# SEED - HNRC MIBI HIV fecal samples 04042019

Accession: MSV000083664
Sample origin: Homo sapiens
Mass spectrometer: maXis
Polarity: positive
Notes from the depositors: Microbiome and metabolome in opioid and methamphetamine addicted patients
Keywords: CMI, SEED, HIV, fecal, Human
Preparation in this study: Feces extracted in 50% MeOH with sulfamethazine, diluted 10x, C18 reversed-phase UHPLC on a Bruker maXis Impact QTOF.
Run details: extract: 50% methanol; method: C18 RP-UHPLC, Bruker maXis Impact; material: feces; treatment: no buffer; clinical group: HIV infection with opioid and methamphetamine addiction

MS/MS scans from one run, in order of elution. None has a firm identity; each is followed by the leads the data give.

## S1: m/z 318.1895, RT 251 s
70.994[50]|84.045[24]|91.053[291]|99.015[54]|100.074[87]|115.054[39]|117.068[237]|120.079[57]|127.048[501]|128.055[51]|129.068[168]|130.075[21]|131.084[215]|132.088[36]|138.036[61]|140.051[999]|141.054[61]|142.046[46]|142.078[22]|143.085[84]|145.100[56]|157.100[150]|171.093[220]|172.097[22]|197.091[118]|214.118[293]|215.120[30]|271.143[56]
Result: Small ions: 157.100 C12H13+, 145.100 C11H13+, 143.085 C11H11+, 131.084 C10H11+, 129.068 C10H9+.

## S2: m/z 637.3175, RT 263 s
98.005[267] [C4H4NS+]|100.075[192] [C5H10NO+]|214.117[104] [C9H16N3O3+]|228.133[134]|252.174[85]|332.149[86]|349.174[91]|361.192[75]|393.161[57]|410.189[89]|446.248[88]|448.263[111]|449.264[64]|463.268[82]|491.267[107]|493.230[203]|494.235[78]|519.203[95] [C28H31N4O4S+]|545.257[250]|546.259[97]|550.247[243]|551.253[140]|562.287[104]|580.297[228]|606.274[999]|607.276[395]|608.286[103] [C32H42N5O5S+]|637.314[482] [C33H45N6O5S+ precursor]
Result: The ion is C33H45N6O5S+. Class: Carboxylic acids and derivatives. Estimated probability 0.97.

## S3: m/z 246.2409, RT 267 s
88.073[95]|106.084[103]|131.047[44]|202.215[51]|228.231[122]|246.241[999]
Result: Likely formula C14H31NO2 ([M+H]+, ion C14H32NO2+).

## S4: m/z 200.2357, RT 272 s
85.100[26] [C6H13+]|116.142[193] [C7H18N+]|200.236[999] [C13H30N+ precursor]
Result: The ion is C13H30N+. Class: Organonitrogen compounds. Estimated probability 1.00.

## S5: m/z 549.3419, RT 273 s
128.951[48]|299.175[332] [C23H23+]|300.183[999]|301.185[203]|424.257[87]|425.268[255]|426.272[63]|547.318[40]|549.342[306] [C32H45N4O4+ precursor]
Result: Likely formula C32H44N4O4 ([M+H]+, ion C32H45N4O4+). Class: Tetrapyrroles and derivatives. This scan alone may not settle the call. Estimated probability 0.87.

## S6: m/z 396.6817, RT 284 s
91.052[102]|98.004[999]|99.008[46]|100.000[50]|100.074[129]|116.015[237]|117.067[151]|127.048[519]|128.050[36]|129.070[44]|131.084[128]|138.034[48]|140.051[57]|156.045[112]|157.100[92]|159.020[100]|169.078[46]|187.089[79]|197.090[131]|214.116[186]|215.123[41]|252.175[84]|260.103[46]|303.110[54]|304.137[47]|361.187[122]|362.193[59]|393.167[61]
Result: Small ions: 157.100 C12H13+, 131.084 C10H11+.

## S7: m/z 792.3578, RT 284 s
98.004[72] [C4H4NS+]|100.075[28]|187.087[18]|197.089[27]|214.117[36]|332.150[19]|349.166[16]|361.193[23]|446.246[53]|447.243[17]|448.261[61]|449.259[34]|463.265[42]|491.263[82]|492.264[29]|507.262[23]|519.204[36]|545.259[116]|546.262[45]|547.259[19]|562.283[83]|563.286[38]|606.274[999]|607.277[386]|608.276[109]|609.280[21]|705.293[16]|792.356[127] [C40H54N7O6S2+ precursor]
Result: Tentatively CN(Cc1csc(C(C)(C)O)n1)C(=O)NC(CCN1CCOCC1)C(=O)NC(CCC(Cc1ccccc1)NC(=O)OCc1cncs1)Cc1ccccc1 (C40H53N7O6S2, [M+H]+). Class: Carboxylic acids and derivatives. Estimated probability 0.60.
Possible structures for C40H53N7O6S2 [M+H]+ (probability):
CN(Cc1csc(C(C)(C)O)n1)C(=O)NC(CCN1CCOCC1)C(=O)NC(CCC(Cc1ccccc1)NC(=O)OCc1cncs1)Cc1ccccc1 (60%)
CC(CO)c1nc(CN(C)C(=O)NC(CCN2CCOCC2)C(=O)NC(CCC(Cc2ccccc2)NC(=O)OCc2cncs2)Cc2ccccc2)cs1 (in silico) (4%)
none of these (36%)

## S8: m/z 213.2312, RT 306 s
95.084[53] [C7H11+]|196.204[288] [C13H26N+]|213.230[999] [C13H29N2+ precursor]
Result: Likely formula C13H28N2 ([M+H]+, ion C13H29N2+). This scan alone may not settle the call. Estimated probability 0.80.

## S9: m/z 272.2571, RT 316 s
86.059[115] [C4H8NO+]|88.075[55] [C4H10NO+]|100.073[210]|118.085[50] [C5H12NO2+]|158.924[47]|212.236[43] [C14H30N+]|254.246[999] [C16H32NO+]|255.250[124]|256.260[89]|272.255[177] [C16H34NO2+ precursor]
Result: Likely formula C16H33NO2 ([M+H]+, ion C16H34NO2+). Estimated probability 0.80.
Possible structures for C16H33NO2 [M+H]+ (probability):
CCCCCCCCCCCCN1CCOC(O)C1 (in silico) (11%)
none of these (89%)

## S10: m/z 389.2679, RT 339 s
105.068[112] [C8H9+]|107.084[109] [C8H11+]|109.099[98] [C8H13+]|119.084[83] [C9H11+]|133.099[109] [C10H13+]|145.100[510] [C11H13+]|147.115[999] [C11H15+]|148.119[120]|157.098[106] [C12H13+]|159.115[265] [C12H15+]|161.130[245] [C12H17+]|171.115[97] [C13H15+]|173.132[126] [C13H17+]|185.131[96] [C14H17+]|187.145[115] [C14H19+]|197.129[142] [C15H17+]|198.135[124]|199.147[380] [C15H19+]|211.147[140] [C16H19+]|213.161[315] [C16H21+]|243.132[97]|307.240[356] [C23H31+]|325.252[949]|326.256[302]|335.236[253] [C24H31O+]|353.247[296] [C24H33O2+]|371.254[298] [C24H35O3+]|372.268[87]
Result: Tentatively 3,12-Diketocholanic acid, CC(CCC(=O)O)C1CCC2C3CCC4CC(=O)CCC4(C)C3CC(=O)C12C (C24H36O4, [M+H]+). Class: Steroids and steroid derivatives. Estimated probability 0.69.
Possible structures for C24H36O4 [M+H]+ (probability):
3,12-Diketocholanic acid, CC(CCC(=O)O)C1CCC2C3CCC4CC(=O)CCC4(C)C3CC(=O)C12C (69%)
7,12-Dioxo-5beta-cholan-24-oic acid, CC(CCC(=O)O)C1CCC2C3C(=O)CC4CCCCC4(C)C3CC(=O)C12C (3%)
none of these (28%)

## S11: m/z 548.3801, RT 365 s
89.059[482] [C4H9O2+]|121.064[310] [C8H9O+]|133.083[406] [C6H13O3+]|142.937[167]|147.079[316] [C10H11O+]|165.090[471] [C10H13O2+]|173.094[111] [C12H13O+]|205.157[736] [C14H21O+]|233.067[155]|249.185[999]|250.184[108]|439.231[169]|465.246[246]|466.262[131]|545.208[536]|546.211[590]
Result: Likely formula C28H50O9 ([M+NH4]+, ion C28H54NO9+). This scan alone may not settle the call. Estimated probability 0.91.

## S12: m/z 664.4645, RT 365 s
87.042[187] [C4H7O2+]|89.059[455] [C4H9O2+]|90.061[48]|131.069[198] [C6H11O3+]|133.084[999] [C6H13O3+]|134.088[49]|175.095[209] [C8H15O4+]|176.101[34]|177.111[363] [C8H17O4+]|178.113[85]|219.122[63] [C10H19O5+]|221.135[72] [C10H21O5+]|259.207[58]|261.222[55]|265.162[60] [C12H25O6+]|277.211[38]|303.232[52]|305.247[32]|309.191[69]|353.217[49]|397.241[74] [C18H37O9+]|465.253[40]|517.303[37]|545.230[54]|551.232[44]|629.432[89]|630.425[40]|647.442[61]
Result: Tentative composition C34H66NO11+. Estimated probability 0.69.
Possible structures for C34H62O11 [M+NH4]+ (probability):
Oxtoxynol-10, CC(C)(C)CC(C)(C)c1ccc(OCCOCCOCCOCCOCCOCCOCCOCCOCCOCCO)cc1 (35%)
CCCCCCCCc1ccc(OCCOCCOCCOCCOCCOCCOCCOCCOCCOCCO)cc1 (8%)
CCCCCCCCc1ccccc1OCCOCCOCCOCCOCCOCCOCCOCCOCCOCCO (6%)
CC(C)(C)c1ccc(OCCOCCOCCOCCOCCOCCOCCOCCOCCOCCO)c(C(C)(C)C)c1 (6%)
CCCCCC(C)(C)c1ccc(OCCOCCOCCOCCOCCOCCOCCOCCOCCOCCO)cc1 (5%)
none of these (40%)

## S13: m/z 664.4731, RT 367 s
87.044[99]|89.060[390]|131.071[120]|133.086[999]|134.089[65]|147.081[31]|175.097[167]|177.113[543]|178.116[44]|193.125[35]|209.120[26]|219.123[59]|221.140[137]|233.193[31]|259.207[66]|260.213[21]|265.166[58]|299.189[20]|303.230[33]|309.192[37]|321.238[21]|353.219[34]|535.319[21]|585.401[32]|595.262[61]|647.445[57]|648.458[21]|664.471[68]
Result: Small ions: 89.060 C4H9O2+, 87.044 C4H7O2+. Often a marker: 89.060 (polyethylene glycol unit); isomers are possible.

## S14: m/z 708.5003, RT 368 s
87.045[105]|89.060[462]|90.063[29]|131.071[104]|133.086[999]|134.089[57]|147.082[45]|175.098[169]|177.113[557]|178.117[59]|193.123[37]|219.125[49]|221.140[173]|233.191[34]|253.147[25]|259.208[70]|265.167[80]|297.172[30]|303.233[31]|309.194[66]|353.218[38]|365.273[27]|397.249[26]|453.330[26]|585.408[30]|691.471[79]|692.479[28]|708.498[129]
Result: Small ions: 89.060 C4H9O2+, 87.045 C4H7O2+. Often a marker: 89.060 (polyethylene glycol unit); isomers are possible.

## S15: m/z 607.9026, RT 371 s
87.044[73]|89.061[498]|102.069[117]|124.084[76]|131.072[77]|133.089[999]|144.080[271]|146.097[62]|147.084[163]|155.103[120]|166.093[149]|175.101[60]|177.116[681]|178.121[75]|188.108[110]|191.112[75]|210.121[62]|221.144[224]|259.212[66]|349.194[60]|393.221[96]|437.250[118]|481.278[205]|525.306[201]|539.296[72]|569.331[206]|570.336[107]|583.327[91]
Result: Small ions: 144.080 C10H10N+, 87.044 C4H7O2+.

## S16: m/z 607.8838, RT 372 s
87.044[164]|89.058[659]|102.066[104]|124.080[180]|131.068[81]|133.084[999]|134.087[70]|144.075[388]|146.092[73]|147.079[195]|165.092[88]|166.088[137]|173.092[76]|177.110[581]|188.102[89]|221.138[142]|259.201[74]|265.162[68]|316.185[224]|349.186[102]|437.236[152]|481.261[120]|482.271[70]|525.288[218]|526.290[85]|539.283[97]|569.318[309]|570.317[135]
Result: Small ions: 89.058 C4H9O2+, 87.044 C4H7O2+. Often a marker: 89.058 (polyethylene glycol unit); isomers are possible.

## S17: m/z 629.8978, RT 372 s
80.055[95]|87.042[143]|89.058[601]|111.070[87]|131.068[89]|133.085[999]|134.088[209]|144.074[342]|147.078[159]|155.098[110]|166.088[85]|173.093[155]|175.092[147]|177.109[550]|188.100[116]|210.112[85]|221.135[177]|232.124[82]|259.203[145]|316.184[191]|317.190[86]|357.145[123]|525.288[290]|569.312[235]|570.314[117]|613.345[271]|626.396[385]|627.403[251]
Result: Small ions: 144.074 C5H10N3O2+, 89.058 C4H9O2+. Often a marker: 89.058 (polyethylene glycol unit); isomers are possible.

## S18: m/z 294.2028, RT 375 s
95.085[28] [C7H11+]|112.036[273] [C3H7NNaO2+]|128.000[31]|176.032[25]|224.140[28]|225.154[26]|226.154[34]|236.168[24]|240.132[24]|241.146[39]|259.153[44]|260.160[26]|266.179[57]|267.179[83]|270.177[24]|276.189[55] [C15H27NNaO2+]|277.165[35]|284.191[75]|285.194[109]|286.189[27]|294.203[999] [C15H29NNaO3+ precursor]
Result: Likely N-Dodecanoyl-N-methylglycine, CCCCCCCCCCCC(=O)N(C)CC(=O)O or a close isomer (C15H29NO3, [M+Na]+). Class: Carboxylic acids and derivatives. Estimated probability 0.82.
Possible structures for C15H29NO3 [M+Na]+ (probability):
N-Dodecanoyl-N-methylglycine, CCCCCCCCCCCC(=O)N(C)CC(=O)O (82%)
none of these (18%)

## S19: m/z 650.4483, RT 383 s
87.043[84] [C4H7O2+]|89.059[508] [C4H9O2+]|121.063[195] [C8H9O+]|133.084[941] [C6H13O3+]|134.088[99]|135.080[61] [C9H11O+]|147.078[236] [C10H11O+]|149.094[54] [C10H13O+]|163.111[83] [C11H15O+]|165.089[330] [C10H13O2+]|167.104[51] [C10H15O2+]|175.095[78] [C8H15O4+]|177.111[311] [C8H17O4+]|191.105[113] [C12H15O2+]|193.122[59]|209.113[93] [C12H17O3+]|211.133[67]|219.173[786] [C15H23O+]|220.176[139]|221.139[80]|245.187[122] [C17H25O+]|261.221[53]|263.199[999] [C17H27O2+]|264.202[169]|307.227[119]|633.422[287]|634.423[83]|650.450[273]
Result: Tentatively CCCCCCCCOc1ccc(COCCOCCOCCOCCOCCOCCOCCOCCOCCO)cc1 or a related isomer (C33H60O11, [M+NH4]+). Class: Benzene and substituted derivatives. Estimated probability 0.51.
